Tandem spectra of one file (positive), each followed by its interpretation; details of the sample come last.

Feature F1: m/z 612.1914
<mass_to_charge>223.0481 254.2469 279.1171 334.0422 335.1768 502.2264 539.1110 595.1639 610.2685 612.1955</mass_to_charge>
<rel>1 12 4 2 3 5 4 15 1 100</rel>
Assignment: Unknown. Elutes at 1.1 min.

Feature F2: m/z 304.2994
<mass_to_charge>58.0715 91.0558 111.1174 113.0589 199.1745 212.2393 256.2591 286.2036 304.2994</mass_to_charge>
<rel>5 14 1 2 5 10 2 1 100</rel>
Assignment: Composition C21H38N+; not identified further. This scan alone may not settle the call. Elutes at 1.1 min.

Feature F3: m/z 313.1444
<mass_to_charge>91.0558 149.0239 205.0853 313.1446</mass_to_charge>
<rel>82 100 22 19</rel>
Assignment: Composition C19H21O4+; not identified further. This scan alone may not settle the call. Elutes at 1.1 min.

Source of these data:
Study organism: Homo sapiens/Rattus norvegicus
Method: QTOF positive mode
Project: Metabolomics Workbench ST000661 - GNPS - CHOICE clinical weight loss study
